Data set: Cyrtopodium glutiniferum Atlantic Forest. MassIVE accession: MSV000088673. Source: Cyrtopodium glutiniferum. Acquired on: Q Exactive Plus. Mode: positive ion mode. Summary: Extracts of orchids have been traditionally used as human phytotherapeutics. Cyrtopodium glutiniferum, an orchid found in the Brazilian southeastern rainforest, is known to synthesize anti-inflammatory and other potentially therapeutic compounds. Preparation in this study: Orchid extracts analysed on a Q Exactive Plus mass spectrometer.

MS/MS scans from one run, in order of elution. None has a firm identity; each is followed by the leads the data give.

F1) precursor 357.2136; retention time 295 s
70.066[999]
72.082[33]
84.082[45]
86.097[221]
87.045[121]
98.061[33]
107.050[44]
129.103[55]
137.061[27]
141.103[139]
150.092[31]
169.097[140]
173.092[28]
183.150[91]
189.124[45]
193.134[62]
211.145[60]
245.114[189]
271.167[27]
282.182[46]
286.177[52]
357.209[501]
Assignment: Small ions: 141.103 C7H13N2O+, 129.103 C6H13N2O+, 87.045 C4H7O2+, 86.097 C5H12N+. Possible markers: 86.097 (leucine or isoleucine immonium). No formula scored well. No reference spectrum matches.

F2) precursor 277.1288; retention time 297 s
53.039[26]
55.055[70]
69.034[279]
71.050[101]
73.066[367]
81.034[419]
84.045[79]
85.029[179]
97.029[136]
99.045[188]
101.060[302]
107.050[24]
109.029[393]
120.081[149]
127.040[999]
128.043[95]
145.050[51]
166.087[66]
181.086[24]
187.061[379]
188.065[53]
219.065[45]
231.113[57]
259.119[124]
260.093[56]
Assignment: Mass differences fit H2O to 259.119. Small ions: 127.040 C6H7O3+, 120.081 C8H10N+, 101.060 C5H9O2+, 99.045 C5H7O2+, 97.029 C5H5O2+, 85.029 C4H5O2+, 84.045 C4H6NO+, 81.034 C5H5O+, 69.034 C4H5O+. No formula scored well. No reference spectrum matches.

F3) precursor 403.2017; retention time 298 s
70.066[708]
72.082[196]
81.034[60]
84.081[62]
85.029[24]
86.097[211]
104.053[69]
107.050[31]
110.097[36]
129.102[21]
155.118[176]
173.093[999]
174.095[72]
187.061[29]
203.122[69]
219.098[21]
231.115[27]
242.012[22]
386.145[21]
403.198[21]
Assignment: Ion C17H31N4O5S+, likely [M+H]+ of C17H30N4O5S; structure open. Estimated probability 0.83.
Candidates for C17H30N4O5S [M+H]+, with the chance of each: CSCCC(N)C(=O)NC(C(=O)N1CCCC1C(=O)NCC(=O)O)C(C)C (in silico), p=0.05; CSCCC(NC(=O)C(N)C(C)C)C(=O)N1CCCC1C(=O)NCC(=O)O (in silico), p=0.05; CCCC(NC(=O)C(N)CCSC)C(=O)N1CCCC1C(=O)NCC(=O)O (in silico), p=0.03; not listed, p=0.87
Peaks: 70.066 C4H8N+; 72.082 C4H10N+; 81.034 C5H5O+; 84.081 C5H10N+; 86.097 C5H12N+; 104.053 C4H10NS+; 155.118 C8H15N2O+; 173.093 C7H13N2O3+; 203.122 C9H19N2OS+; 403.198 precursor
